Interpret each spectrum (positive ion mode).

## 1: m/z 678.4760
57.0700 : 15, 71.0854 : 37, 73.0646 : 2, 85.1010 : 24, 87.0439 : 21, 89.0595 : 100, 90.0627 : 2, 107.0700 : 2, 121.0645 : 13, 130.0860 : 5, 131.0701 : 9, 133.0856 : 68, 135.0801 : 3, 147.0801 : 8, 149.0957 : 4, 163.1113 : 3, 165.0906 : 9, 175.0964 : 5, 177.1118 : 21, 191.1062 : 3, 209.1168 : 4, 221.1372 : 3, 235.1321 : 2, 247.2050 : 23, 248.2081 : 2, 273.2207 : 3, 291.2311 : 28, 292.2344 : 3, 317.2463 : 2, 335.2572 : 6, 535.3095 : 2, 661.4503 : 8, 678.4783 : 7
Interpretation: [M+NH4]+ of C35H64O11; a weak lead is CCCCCCCCCc1ccc(OCCOCCOCCOCCOCCOCCOCCOCCOCCOCCO)cc1 or something close to it. Likely class: Phenol ethers. Confidence 0.52. Retention 422 s.
Ranked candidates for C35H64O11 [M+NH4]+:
- CCCCCCCCCc1ccc(OCCOCCOCCOCCOCCOCCOCCOCCOCCOCCO)cc1 0.18
- CCCCCCC(C)(C)c1ccc(OCCOCCOCCOCCOCCOCCOCCOCCOCCOCCO)cc1 0.14
- CC(C)CC(C)CC(C)c1ccc(OCCOCCOCCOCCOCCOCCOCCOCCOCCOCCO)cc1 0.06
- none of these 0.62
Annotated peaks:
- 678.4783 precursor
- 661.4503 C35H65O11+ loss of NH3
- 335.2572 C21H35O3+
- 291.2311 C19H31O2+
- 247.2050 C17H27O+
- 177.1118 C8H17O4+
- 175.0964 C8H15O4+
- 165.0906 C10H13O2+
- 147.0801 C10H11O+
- 133.0856 C6H13O3+
- 131.0701 C6H11O3+
- 121.0645 C8H9O+
- 89.0595 C4H9O2+
- 87.0439 C4H7O2+
- 85.1010 C6H13+
- 71.0854 C5H11+
- 57.0700 C4H9+

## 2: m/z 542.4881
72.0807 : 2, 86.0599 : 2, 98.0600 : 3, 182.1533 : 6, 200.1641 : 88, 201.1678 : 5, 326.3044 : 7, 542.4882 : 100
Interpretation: Best ion formula, uncertain: C31H64N3O4+. Confidence 0.58. Retention 420 s.
Annotated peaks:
- 542.4882 precursor
- 326.3044 C20H40NO2+
- 200.1641 C11H22NO2+
- 182.1533 C11H20NO+

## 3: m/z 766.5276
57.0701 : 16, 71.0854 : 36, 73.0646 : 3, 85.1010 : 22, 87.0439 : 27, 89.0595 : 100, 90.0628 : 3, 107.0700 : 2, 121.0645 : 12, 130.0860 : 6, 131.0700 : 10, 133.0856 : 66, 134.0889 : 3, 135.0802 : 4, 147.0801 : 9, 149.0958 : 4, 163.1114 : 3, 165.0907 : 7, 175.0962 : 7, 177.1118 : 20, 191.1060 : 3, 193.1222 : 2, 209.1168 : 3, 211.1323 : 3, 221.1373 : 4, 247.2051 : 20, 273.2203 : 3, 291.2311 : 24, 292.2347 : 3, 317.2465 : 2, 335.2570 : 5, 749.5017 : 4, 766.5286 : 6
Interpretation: [M+NH4]+ of C39H72O13; a weak lead is CCCCCCCCCc1ccc(OCCOCCOCCOCCOCCOCCOCCOCCOCCOCCOCCOCCO)cc1 or something close to it. Confidence 0.52. Retention 421 s.
Ranked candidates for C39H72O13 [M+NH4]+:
- CCCCCCCCCc1ccc(OCCOCCOCCOCCOCCOCCOCCOCCOCCOCCOCCOCCO)cc1 0.33
- CCCCCCC(C)(C)c1ccc(OCCOCCOCCOCCOCCOCCOCCOCCOCCOCCOCCOCCO)cc1 0.04
- none of these 0.63
Annotated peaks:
- 766.5286 precursor
- 749.5017 C39H73O13+ loss of NH3
- 335.2570 C21H35O3+
- 291.2311 C19H31O2+
- 247.2051 C17H27O+
- 177.1118 C8H17O4+
- 175.0962 C8H15O4+
- 165.0907 C10H13O2+
- 149.0958 C10H13O+
- 147.0801 C10H11O+
- 133.0856 C6H13O3+
- 131.0700 C6H11O3+
- 121.0645 C8H9O+
- 89.0595 C4H9O2+
- 87.0439 C4H7O2+
- 85.1010 C6H13+
- 71.0854 C5H11+
- 57.0701 C4H9+

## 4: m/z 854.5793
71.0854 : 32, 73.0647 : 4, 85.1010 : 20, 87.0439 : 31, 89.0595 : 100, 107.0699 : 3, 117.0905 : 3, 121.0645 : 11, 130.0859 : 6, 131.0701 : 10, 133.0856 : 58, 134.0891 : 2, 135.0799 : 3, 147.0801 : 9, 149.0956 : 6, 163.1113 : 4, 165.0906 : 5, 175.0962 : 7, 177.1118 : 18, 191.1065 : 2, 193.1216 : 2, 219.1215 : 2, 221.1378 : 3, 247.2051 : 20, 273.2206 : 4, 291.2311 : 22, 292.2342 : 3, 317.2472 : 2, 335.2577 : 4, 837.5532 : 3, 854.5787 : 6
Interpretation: [M+NH4]+ of C43H80O15; a weak lead is CCCCCCCCCc1ccc(OCCOCCOCCOCCOCCOCCOCCOCCOCCOCCOCCOCCOCCOCCO)cc1 or something close to it. Likely class: Phenol ethers. Confidence 0.52. Retention 420 s.
Ranked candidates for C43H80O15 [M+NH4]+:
- CCCCCCCCCc1ccc(OCCOCCOCCOCCOCCOCCOCCOCCOCCOCCOCCOCCOCCOCCO)cc1 0.33
- CCC(C)CCC(CC)c1ccc(OCCOCCOCCOCCOCCOCCOCCOCCOCCOCCOCCOCCOCCOCCO)cc1 0.06
- CCCCCCC(C)(C)c1ccc(OCCOCCOCCOCCOCCOCCOCCOCCOCCOCCOCCOCCOCCOCCO)cc1 0.04
- none of these 0.57
Annotated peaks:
- 854.5787 precursor
- 335.2577 C21H35O3+
- 291.2311 C19H31O2+
- 247.2051 C17H27O+
- 177.1118 C8H17O4+
- 175.0962 C8H15O4+
- 165.0906 C10H13O2+
- 149.0956 C10H13O+
- 147.0801 C10H11O+
- 133.0856 C6H13O3+
- 131.0701 C6H11O3+
- 121.0645 C8H9O+
- 89.0595 C4H9O2+
- 87.0439 C4H7O2+
- 85.1010 C6H13+
- 71.0854 C5H11+

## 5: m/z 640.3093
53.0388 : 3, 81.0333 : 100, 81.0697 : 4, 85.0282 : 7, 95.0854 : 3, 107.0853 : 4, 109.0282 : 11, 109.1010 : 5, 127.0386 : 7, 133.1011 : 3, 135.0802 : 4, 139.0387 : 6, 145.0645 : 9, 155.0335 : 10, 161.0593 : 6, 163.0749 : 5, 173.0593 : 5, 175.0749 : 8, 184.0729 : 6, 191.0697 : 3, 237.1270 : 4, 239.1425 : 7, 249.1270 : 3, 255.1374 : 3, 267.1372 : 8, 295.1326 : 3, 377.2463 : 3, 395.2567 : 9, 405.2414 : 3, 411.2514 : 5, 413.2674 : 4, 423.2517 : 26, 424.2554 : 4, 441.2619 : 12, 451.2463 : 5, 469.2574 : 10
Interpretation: Fragments with one fitting formula: 155.0335 C7H7O4+, 139.0387 C7H7O3+, 127.0386 C6H7O3+, 109.0282 C6H5O2+, 85.0282 C4H5O2+, 81.0333 C5H5O+. Formula candidates: C35H46NO10+ (score 0.31, explains 100%). Retention 420 s.

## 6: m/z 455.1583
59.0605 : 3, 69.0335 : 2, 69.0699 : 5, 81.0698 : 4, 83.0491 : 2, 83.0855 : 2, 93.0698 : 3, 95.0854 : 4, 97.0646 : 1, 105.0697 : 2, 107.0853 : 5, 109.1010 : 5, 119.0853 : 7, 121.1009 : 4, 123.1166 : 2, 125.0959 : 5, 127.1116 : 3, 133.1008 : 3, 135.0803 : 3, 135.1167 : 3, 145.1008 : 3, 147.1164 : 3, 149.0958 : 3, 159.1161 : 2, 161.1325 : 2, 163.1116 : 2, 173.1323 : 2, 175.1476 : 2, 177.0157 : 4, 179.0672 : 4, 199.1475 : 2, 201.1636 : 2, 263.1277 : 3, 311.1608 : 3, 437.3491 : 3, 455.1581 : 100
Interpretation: Likely formula C24H29ClO5 ([M+Na]+, ion C24H29ClNaO5+). A better scan would help confirm this. Confidence 0.75. Retention 408 s.
Annotated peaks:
- 455.1581 precursor
- 311.1608 C18H24NaO3+
- 263.1277 C15H19O4+
- 201.1636 C15H21+
- 199.1475 C15H19+
- 179.0672 C8H12NaO3+
- 177.0157 C7H6NaO4+
- 175.1476 C13H19+
- 173.1323 C13H17+
- 163.1116 C11H15O+
- 161.1325 C12H17+
- 159.1161 C12H15+
- 149.0958 C10H13O+
- 147.1164 C11H15+
- 145.1008 C11H13+
- 135.1167 C10H15+
- 135.0803 C9H11O+
- 133.1008 C10H13+
- 127.1116 C8H15O+
- 125.0959 C8H13O+
- 123.1166 C9H15+
- 119.0853 C9H11+
- 109.1010 C8H13+
- 107.0853 C8H11+
- 105.0697 C8H9+
- 97.0646 C6H9O+
- 95.0854 C7H11+
- 93.0698 C7H9+
- 83.0855 C6H11+
- 83.0491 C5H7O+
- 81.0698 C6H9+
- 69.0699 C5H9+
- 69.0335 C4H5O+

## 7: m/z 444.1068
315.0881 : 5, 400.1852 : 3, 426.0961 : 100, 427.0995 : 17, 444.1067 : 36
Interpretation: Likely formula C25H17NO7 ([M+H]+, ion C25H18NO7+). Confidence 0.74. Retention 411 s.
Ranked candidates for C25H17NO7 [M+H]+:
- COc1ccc2c3c(n(-c4ccc(O)c(C(=O)O)c4)c(=O)c2c1OC)-c1ccccc1C3=O 0.35
- none of these 0.65
Annotated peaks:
- 444.1067 precursor
- 426.0961 C25H16NO6+ loss of H2O

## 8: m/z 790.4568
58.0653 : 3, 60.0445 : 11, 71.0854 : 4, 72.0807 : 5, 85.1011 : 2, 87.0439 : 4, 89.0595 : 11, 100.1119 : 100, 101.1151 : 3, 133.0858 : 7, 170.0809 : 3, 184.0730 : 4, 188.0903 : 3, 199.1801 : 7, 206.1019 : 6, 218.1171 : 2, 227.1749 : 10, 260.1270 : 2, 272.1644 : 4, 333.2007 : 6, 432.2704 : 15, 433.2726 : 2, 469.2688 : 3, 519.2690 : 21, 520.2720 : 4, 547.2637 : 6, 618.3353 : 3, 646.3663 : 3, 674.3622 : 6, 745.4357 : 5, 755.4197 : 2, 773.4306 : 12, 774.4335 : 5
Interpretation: Neutral losses: NH3 to 773.4306. Fragments with one fitting formula: 133.0858 C6H13O3+, 100.1119 C6H14N+, 89.0595 C4H9O2+, 72.0807 C4H10N+, 60.0445 C2H6NO+. Retention 407 s.

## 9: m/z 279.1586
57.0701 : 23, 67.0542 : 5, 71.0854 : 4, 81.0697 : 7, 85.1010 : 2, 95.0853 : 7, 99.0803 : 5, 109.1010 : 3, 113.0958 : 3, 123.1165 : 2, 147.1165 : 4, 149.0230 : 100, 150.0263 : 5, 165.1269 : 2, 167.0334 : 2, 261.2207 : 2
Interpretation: [M+H]+ of C16H22O4; a weak lead is Dibutyl phthalate, CCCCOC(=O)c1ccccc1C(=O)OCCCC or something close to it. Likely class: Benzene and substituted derivatives. Confidence 0.65. Retention 414 s.
Ranked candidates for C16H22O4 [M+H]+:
- Dibutyl phthalate, CCCCOC(=O)c1ccccc1C(=O)OCCCC 0.65
- Diisobutyl phthalate, CC(C)COC(=O)c1ccccc1C(=O)OCC(C)C 0.06
- none of these 0.29
Annotated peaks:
- 149.0230 C8H5O3+
- 99.0803 C6H11O+
- 95.0853 C7H11+
- 81.0697 C6H9+
- 71.0854 C5H11+
- 67.0542 C5H7+
- 57.0701 C4H9+

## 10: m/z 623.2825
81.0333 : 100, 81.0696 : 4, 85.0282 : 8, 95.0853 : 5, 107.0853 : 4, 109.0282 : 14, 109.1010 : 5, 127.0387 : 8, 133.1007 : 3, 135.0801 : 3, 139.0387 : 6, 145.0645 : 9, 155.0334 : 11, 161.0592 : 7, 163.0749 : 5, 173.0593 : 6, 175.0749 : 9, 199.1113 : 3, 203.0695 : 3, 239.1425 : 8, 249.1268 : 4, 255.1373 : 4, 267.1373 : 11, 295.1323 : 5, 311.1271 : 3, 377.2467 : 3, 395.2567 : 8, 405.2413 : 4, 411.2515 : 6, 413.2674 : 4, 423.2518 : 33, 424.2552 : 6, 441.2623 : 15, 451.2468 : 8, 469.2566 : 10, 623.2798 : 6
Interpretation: Best ion formula, uncertain: C33H44NaO10+. Another ion of the same compound would help confirm this. Confidence 0.64. Retention 420 s.
Annotated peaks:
- 623.2798 precursor
- 451.2468 C28H35O5+
- 441.2623 C27H37O5+
- 423.2518 C27H35O4+
- 411.2515 C26H35O4+
- 395.2567 C26H35O3+
- 295.1323 C19H19O3+
- 267.1373 C18H19O2+
- 255.1373 C17H19O2+
- 239.1425 C17H19O+
- 175.0749 C11H11O2+
- 173.0593 C11H9O2+
- 163.0749 C10H11O2+
- 161.0592 C10H9O2+
- 155.0334 C7H7O4+
- 145.0645 C10H9O+
- 139.0387 C7H7O3+
- 127.0387 C6H7O3+
- 109.1010 C8H13+
- 109.0282 C6H5O2+
- 107.0853 C8H11+
- 95.0853 C7H11+
- 85.0282 C4H5O2+
- 81.0696 C6H9+
- 81.0333 C5H5O+

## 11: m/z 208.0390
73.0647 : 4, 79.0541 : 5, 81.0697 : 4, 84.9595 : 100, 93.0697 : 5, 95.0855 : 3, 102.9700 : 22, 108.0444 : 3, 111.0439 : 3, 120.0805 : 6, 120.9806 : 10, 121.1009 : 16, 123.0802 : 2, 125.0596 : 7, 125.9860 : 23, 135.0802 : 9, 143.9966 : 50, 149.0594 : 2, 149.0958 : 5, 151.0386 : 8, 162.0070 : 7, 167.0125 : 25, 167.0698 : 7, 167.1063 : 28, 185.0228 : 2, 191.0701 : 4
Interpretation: Probably not a sample metabolite as such: calcium adduct ion, CaC7H10N3O2+. A better scan would help confirm this. Confidence 0.79. Retention 414 s.

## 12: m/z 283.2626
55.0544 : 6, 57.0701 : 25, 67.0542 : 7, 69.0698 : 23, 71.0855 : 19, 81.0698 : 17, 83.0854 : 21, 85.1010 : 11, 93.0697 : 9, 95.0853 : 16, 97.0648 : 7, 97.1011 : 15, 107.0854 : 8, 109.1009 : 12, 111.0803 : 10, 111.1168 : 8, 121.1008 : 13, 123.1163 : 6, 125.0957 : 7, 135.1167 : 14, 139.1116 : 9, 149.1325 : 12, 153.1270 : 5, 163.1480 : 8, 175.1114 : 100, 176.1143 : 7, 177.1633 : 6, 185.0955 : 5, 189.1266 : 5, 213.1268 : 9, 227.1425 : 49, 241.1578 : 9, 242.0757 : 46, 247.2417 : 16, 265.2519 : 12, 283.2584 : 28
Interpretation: Composition C18H35O2+; not identified further. Likely class: Fatty Acyls. Confidence 1.00. Retention 418 s.
Annotated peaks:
- 265.2519 C18H33O+ loss of H2O
- 247.2417 C18H31+ loss of 2 H2O
- 153.1270 C10H17O+
- 149.1325 C11H17+
- 139.1116 C9H15O+
- 135.1167 C10H15+
- 125.0957 C8H13O+
- 123.1163 C9H15+
- 111.1168 C8H15+
- 111.0803 C7H11O+
- 109.1009 C8H13+
- 107.0854 C8H11+
- 97.1011 C7H13+
- 97.0648 C6H9O+
- 95.0853 C7H11+
- 93.0697 C7H9+
- 85.1010 C6H13+
- 83.0854 C6H11+
- 81.0698 C6H9+
- 71.0855 C5H11+
- 69.0698 C5H9+
- 67.0542 C5H7+
- 57.0701 C4H9+
- 55.0544 C4H7+

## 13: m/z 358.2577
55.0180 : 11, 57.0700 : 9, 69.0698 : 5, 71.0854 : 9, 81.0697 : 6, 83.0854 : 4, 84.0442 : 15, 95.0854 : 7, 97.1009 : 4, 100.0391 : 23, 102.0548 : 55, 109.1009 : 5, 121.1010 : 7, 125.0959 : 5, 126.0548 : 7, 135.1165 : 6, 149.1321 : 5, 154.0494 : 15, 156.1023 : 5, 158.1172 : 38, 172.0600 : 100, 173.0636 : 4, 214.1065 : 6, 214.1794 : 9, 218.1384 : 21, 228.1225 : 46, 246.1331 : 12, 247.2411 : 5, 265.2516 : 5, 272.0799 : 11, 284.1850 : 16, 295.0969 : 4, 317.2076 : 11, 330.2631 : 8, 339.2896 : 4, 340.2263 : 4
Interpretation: Likely formula C19H35NO5 ([M+H]+, ion C19H36NO5+). Likely class: Carboxylic acids and derivatives. Confidence 0.89. Retention 418 s.
Annotated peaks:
- 330.2631 C18H36NO4+ loss of CO
- 284.1850 C15H26NO4+ loss of C4H10O
- 265.2516 C18H33O+ loss of CH3NO4
- 247.2411 C18H31+
- 246.1331 C11H20NO5+
- 228.1225 C11H18NO4+
- 218.1384 C10H20NO4+
- 214.1794 C12H24NO2+
- 214.1065 C10H16NO4+
- 172.0600 C7H10NO4+
- 158.1172 C8H16NO2+
- 156.1023 C8H14NO2+
- 154.0494 C7H8NO3+
- 149.1321 C11H17+
- 135.1165 C10H15+
- 126.0548 C6H8NO2+
- 125.0959 C8H13O+
- 109.1009 C8H13+
- 102.0548 C4H8NO2+
- 100.0391 C4H6NO2+
- 97.1009 C7H13+
- 95.0854 C7H11+
- 84.0442 C4H6NO+
- 83.0854 C6H11+
- 81.0697 C6H9+
- 71.0854 C5H11+
- 69.0698 C5H9+
- 57.0700 C4H9+
- 55.0180 C3H3O+

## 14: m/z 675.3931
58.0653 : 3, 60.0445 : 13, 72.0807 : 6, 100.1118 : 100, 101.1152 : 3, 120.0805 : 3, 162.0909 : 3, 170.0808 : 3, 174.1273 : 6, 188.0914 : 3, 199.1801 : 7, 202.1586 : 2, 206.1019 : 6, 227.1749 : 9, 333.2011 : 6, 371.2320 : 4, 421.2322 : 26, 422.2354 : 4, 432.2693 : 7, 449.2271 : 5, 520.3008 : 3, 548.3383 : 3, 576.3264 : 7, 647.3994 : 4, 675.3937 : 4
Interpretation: Best ion formula, uncertain: C35H55N4O9+. Another ion of the same compound would help confirm this. Confidence 0.78. Retention 412 s.
Annotated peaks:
- 675.3937 precursor
- 647.3994 C34H55N4O8+ loss of CO
- 576.3264 C30H46N3O8+ loss of C5H9NO
- 449.2271 C23H33N2O7+
- 432.2693 C20H38N3O7+
- 421.2322 C22H33N2O6+
- 371.2320 C22H31N2O3+
- 333.2011 C15H29N2O6+
- 227.1749 C12H23N2O2+
- 206.1019 C8H16NO5+
- 199.1801 C11H23N2O+
- 174.1273 C12H16N+
- 100.1118 C6H14N+
- 72.0807 C4H10N+
- 60.0445 C2H6NO+

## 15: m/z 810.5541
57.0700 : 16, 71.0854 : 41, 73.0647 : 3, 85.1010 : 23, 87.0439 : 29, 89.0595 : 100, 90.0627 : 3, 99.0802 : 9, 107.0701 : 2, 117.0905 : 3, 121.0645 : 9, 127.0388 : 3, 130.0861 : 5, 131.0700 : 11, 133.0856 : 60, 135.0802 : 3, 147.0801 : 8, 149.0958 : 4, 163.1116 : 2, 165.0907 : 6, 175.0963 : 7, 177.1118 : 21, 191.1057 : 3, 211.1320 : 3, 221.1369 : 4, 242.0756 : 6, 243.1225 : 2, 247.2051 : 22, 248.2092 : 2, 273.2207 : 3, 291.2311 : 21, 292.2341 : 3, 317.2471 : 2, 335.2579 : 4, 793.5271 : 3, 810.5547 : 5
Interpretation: [M+NH4]+ of C41H76O14; a weak lead is CCCCCCCCCc1ccc(OCCOCCOCCOCCOCCOCCOCCOCCOCCOCCOCCOCCOCCO)cc1 or something close to it. Confidence 0.52. Retention 418 s.
Ranked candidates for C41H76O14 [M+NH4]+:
- CCCCCCCCCc1ccc(OCCOCCOCCOCCOCCOCCOCCOCCOCCOCCOCCOCCOCCO)cc1 0.23
- CCCCCCC(C)(C)c1ccc(OCCOCCOCCOCCOCCOCCOCCOCCOCCOCCOCCOCCOCCO)cc1 0.05
- CCC(C)CCC(CC)c1ccc(OCCOCCOCCOCCOCCOCCOCCOCCOCCOCCOCCOCCOCCO)cc1 0.05
- CCCCCC(C)(CC)c1ccc(OCCOCCOCCOCCOCCOCCOCCOCCOCCOCCOCCOCCOCCO)cc1 0.03
- none of these 0.64
Annotated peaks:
- 810.5547 precursor
- 291.2311 C19H31O2+
- 247.2051 C17H27O+
- 177.1118 C8H17O4+
- 175.0963 C8H15O4+
- 165.0907 C10H13O2+
- 149.0958 C10H13O+
- 147.0801 C10H11O+
- 133.0856 C6H13O3+
- 131.0700 C6H11O3+
- 121.0645 C8H9O+
- 99.0802 C6H11O+
- 89.0595 C4H9O2+
- 87.0439 C4H7O2+
- 85.1010 C6H13+
- 71.0854 C5H11+
- 57.0700 C4H9+

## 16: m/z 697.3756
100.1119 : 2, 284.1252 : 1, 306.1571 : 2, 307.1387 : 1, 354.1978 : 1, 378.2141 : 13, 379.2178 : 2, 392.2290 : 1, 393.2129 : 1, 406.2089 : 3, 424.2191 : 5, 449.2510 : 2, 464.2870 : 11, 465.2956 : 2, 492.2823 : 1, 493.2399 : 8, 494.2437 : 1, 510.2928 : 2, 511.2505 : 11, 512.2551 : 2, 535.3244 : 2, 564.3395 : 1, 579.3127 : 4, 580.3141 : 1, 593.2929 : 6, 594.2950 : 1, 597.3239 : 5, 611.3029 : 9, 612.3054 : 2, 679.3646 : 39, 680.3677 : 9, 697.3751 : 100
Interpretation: Likely formula C35H54N4O9 ([M+Na]+, ion C35H54N4NaO9+). Another ion of the same compound would help confirm this. Confidence 0.85. Retention 411 s.
Annotated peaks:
- 697.3751 precursor
- 679.3646 C35H52N4NaO8+ loss of H2O
- 611.3029 C30H44N4NaO8+ loss of C5H10O
- 597.3239 C30H46N4NaO7+
- 593.2929 C30H42N4NaO7+
- 579.3127 C30H44N4NaO6+
- 535.3244 C29H44N4NaO4+
- 511.2505 C25H36N4NaO6+
- 510.2928 C27H41N3NaO5+
- 464.2870 C26H39N3NaO3+
- 424.2191 C22H31N3NaO4+
- 406.2089 C22H29N3NaO3+
- 378.2141 C21H29N3NaO2+
- 100.1119 C6H14N+

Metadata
Organism: Alternaria
Instrument: Q Exactive
Study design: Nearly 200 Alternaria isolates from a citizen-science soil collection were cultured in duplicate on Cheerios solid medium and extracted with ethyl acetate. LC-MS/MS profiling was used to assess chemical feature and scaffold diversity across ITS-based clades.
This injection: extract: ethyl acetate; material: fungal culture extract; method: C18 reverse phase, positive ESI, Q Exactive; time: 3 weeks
Data set: Chemical and Genetic Fungal Diversity
